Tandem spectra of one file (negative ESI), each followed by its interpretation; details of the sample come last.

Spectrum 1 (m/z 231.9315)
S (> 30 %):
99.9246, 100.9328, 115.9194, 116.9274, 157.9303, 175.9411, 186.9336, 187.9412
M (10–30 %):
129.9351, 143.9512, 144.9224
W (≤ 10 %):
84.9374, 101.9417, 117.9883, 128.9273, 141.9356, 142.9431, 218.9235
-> Likely inorganic or metal-containing ion. Retention time: 1.4 min. Energy setting: 30.

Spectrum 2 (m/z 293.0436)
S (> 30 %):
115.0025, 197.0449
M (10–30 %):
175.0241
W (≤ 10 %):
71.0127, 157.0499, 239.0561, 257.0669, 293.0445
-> Formula candidates: C11H14ClO7-, score 0.40; C12H10ClN4O3-, score 0.17. Small ions: 115.0025 C4H3O4-. Retention time: 1.4 min. Energy setting: 30.

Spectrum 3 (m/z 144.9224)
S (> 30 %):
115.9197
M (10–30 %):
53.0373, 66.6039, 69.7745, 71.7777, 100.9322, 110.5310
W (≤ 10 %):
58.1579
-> Likely inorganic or metal-containing ion. This scan alone may not settle the call. Retention time: 1.5 min. Energy setting: 30.

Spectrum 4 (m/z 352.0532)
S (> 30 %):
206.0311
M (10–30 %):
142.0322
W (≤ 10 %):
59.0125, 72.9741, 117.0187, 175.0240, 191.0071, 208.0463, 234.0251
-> Not annotated. Retention time: 1.5 min. Energy setting: 30.

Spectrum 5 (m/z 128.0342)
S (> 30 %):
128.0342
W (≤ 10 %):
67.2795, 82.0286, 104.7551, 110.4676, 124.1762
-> Ion formula C5H6NO3-; adduct and structure open. This scan alone may not settle the call. Retention time: 1.5 min. Energy setting: 30.

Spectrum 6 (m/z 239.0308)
S (> 30 %):
65.0132 [C3HN2-]
M (10–30 %):
77.0133 [C4HN2-], 99.0076 [C4H3O3-], 112.9869 [C4HO4-], 239.0308 [C9H7N2O6- (precursor)]
W (≤ 10 %):
71.0125, 105.0082, 111.0075 [C5H3O3-], 111.0440 [C6H7O2-], 133.0036, 155.0341 [C7H7O4- (C2N2O2 lost)], 160.9980, 173.0085 [C6H5O6- (C3H2N2 lost)], 216.7788
-> Likely formula C9H8N2O6 ([M-H]-, ion C9H7N2O6-). Retention time: 1.5 min. Energy setting: 30.

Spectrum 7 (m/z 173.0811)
S (> 30 %):
71.0126 [C3H3O2-], 111.0804 [C7H11O- (CH2O3 lost)], 112.9869, 142.9976, 173.0812 [C8H13O4- (precursor)]
M (10–30 %):
99.0076 [C4H3O3- (C4H10O lost)]
W (≤ 10 %):
57.0332, 59.0125 [C2H3O2-], 83.0126, 83.0490, 111.0075, 117.0182 [C4H5O4- (C4H8 lost)], 124.9869, 129.0908 [C7H13O2- (CO2 lost)]
-> Likely formula C8H14O4 ([M-H]-, ion C8H13O4-). The spectrum may be mixed. Retention time: 1.5 min. Energy setting: 30.
Chance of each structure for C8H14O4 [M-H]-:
- Suberic acid, O=C(O)CCCCCCC(=O)O, p=0.22
- 2,4-dimethyladipic acid, CC(CC(=O)O)CC(C)C(=O)O, p=0.07
- none of these, p=0.71

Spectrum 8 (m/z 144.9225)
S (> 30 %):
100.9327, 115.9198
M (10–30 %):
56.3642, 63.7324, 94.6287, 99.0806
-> Likely inorganic or metal-containing ion. Retention time: 1.5 min. Energy setting: 30.

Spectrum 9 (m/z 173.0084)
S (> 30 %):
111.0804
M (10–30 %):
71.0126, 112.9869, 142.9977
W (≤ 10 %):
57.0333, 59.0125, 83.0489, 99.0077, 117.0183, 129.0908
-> Ion formula C6H5O6-; adduct and structure open. The spectrum may be mixed. Retention time: 1.5 min. Energy setting: 30.

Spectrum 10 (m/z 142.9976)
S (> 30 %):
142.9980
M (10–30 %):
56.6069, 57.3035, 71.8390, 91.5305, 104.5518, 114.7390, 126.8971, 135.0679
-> Ion formula C5H3O5-; adduct and structure open. This scan alone may not settle the call. Some main peaks are unassigned, so the spectrum may be mixed. Retention time: 1.5 min. Energy setting: 30.

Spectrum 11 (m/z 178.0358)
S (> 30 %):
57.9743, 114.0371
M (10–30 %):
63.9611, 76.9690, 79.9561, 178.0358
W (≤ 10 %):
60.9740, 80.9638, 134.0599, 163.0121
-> Likely inorganic or metal-containing ion. Retention time: 1.5 min. Energy setting: 30.

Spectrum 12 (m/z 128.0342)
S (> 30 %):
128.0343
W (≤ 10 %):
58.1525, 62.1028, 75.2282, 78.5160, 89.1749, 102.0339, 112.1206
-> Ion formula C5H6NO3-; adduct and structure open. This scan alone may not settle the call. Retention time: 1.5 min. Energy setting: 30.

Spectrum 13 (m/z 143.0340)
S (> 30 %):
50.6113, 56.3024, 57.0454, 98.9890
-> Tentative composition C6H7O4-. This ion alone may not settle the call. Some main peaks are unassigned, so the spectrum may be mixed. Retention time: 1.6 min. Energy setting: 30.

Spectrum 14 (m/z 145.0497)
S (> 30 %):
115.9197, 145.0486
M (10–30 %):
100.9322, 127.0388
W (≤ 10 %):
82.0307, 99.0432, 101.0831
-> Tentative composition C6H9O4-. This scan alone may not settle the call. Retention time: 1.6 min. Energy setting: 30.

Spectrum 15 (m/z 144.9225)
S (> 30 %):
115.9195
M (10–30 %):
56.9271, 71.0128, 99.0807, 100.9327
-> Likely inorganic or metal-containing ion. The spectrum may be mixed. Retention time: 1.6 min. Energy setting: 30.

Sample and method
Sample origin: Arabidopsis thaliana
Instrument: Thermo Q Exactive HF hybrid Orbitrap
Sample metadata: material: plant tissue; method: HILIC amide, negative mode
Dataset: Arabidopsis Nit1 knockout metabolomics
Accession: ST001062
